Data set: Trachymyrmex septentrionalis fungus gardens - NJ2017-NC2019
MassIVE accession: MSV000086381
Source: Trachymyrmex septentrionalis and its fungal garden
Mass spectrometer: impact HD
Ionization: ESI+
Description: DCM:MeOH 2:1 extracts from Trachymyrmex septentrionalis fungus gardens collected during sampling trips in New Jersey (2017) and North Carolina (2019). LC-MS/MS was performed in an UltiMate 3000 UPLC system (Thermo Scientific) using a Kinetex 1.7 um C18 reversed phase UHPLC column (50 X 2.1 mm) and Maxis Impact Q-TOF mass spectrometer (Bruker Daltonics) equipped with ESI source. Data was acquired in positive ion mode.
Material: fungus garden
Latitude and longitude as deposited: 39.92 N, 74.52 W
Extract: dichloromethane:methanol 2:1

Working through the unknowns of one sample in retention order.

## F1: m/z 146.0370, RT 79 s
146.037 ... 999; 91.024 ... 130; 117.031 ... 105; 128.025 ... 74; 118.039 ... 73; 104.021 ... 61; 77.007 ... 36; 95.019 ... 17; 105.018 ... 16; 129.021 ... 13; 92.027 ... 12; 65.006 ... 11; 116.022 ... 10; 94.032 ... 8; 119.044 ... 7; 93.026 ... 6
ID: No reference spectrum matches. Formula: undetermined. Neutral losses: H2O to 128.025.

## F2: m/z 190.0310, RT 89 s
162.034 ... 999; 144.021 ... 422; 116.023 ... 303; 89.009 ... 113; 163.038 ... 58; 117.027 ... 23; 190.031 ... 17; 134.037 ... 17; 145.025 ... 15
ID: Reads as calcium adduct ion (CaC6H13NOCl+). Confidence 0.62.

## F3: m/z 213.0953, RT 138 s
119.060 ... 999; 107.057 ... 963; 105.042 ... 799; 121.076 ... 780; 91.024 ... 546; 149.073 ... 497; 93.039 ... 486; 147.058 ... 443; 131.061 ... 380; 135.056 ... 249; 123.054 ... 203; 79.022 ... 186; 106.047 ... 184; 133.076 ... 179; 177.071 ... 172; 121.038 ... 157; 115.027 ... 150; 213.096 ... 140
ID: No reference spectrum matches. Formula: undetermined.

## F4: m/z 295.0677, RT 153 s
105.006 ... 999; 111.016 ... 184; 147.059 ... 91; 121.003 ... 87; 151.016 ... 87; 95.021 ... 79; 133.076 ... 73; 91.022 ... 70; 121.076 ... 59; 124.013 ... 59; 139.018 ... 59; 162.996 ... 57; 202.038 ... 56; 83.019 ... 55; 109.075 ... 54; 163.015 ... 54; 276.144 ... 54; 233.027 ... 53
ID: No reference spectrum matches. Candidate ion formulas, none certain: C11H11N4O6+ (46% of fragment height). Low-mass fragments fit 121.076 C7H9N2+.

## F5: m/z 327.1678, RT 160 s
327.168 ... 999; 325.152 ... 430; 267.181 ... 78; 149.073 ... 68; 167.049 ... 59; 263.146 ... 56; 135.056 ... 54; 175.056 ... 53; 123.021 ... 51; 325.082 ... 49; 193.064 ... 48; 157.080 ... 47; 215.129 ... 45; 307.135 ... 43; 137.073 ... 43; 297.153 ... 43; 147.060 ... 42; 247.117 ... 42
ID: Ion formula probably C17H24N2NaO3+. A better scan would help confirm this.

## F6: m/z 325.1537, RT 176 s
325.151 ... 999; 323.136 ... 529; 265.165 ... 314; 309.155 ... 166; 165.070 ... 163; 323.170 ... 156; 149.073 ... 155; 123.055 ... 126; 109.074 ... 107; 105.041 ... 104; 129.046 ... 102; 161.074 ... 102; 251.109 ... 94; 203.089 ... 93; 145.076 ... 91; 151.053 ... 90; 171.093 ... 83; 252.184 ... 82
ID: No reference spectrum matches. Formula: undetermined.

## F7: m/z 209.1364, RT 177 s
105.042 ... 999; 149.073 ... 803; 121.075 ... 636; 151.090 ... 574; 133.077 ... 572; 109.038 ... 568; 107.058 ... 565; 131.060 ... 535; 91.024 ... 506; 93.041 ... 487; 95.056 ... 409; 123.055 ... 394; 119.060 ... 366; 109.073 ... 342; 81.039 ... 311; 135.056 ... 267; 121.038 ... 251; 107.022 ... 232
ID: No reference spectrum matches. Formula: undetermined.

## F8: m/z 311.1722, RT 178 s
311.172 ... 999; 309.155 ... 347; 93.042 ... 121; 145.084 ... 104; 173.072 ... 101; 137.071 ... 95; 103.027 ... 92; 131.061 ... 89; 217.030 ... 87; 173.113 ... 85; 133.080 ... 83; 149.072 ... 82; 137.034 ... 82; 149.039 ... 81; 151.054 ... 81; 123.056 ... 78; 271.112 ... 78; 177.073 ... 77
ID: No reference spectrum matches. Formula: undetermined. Low-mass fragments fit 137.071 C7H9N2O+, 131.061 C8H7N2+.

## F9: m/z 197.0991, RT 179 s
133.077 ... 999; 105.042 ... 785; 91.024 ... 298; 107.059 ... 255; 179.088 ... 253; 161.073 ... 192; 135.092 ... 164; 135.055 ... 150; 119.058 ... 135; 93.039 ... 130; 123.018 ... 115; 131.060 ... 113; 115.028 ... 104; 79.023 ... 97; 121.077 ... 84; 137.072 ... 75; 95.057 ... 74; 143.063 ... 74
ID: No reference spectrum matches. Formula: undetermined. Neutral losses: H2O to 179.088. Low-mass fragments fit 135.092 C8H11N2+.

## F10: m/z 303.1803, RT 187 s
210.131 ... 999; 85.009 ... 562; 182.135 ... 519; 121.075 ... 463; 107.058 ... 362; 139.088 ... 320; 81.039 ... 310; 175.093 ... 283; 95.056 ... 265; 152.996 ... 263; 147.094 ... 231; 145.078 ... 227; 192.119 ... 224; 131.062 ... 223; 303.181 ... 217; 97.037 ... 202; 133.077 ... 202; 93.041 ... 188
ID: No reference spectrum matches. Formula: undetermined.

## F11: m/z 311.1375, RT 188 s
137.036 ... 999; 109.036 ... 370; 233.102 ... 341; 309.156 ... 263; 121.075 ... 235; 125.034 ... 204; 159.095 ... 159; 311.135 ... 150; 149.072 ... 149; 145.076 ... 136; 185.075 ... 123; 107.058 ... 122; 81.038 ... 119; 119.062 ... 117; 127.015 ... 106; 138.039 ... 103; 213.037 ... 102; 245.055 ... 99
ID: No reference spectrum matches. Formula: undetermined.

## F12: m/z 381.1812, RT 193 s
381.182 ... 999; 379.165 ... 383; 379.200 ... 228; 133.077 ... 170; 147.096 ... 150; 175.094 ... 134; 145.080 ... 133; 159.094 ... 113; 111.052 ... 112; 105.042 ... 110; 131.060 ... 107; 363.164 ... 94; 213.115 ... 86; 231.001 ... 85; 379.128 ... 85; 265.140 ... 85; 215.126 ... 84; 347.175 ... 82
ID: Ion formula probably C22H25N2O4+.

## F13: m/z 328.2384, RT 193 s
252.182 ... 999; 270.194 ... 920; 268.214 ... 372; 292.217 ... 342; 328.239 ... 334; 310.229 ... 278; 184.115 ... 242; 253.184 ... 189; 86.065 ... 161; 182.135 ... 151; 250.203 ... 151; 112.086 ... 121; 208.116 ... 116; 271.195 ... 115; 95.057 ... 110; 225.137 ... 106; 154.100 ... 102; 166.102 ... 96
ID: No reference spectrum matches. Formula: undetermined. Neutral losses: 2 H2O to 292.217.

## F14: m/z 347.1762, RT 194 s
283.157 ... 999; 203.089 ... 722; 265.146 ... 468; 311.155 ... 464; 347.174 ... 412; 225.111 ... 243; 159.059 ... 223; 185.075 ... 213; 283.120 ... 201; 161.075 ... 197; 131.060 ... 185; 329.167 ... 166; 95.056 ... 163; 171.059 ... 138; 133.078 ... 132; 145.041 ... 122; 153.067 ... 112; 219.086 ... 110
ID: Ion formula probably C22H23N2O2+. Another ion of the same compound would help confirm this.

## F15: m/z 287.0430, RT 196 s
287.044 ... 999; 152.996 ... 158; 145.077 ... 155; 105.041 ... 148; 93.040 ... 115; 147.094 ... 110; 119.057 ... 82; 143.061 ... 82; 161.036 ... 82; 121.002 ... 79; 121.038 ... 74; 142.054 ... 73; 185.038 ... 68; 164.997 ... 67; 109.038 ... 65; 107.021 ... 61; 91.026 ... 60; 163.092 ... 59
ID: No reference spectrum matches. Formula: undetermined. Low-mass fragments fit 143.061 C9H7N2+.
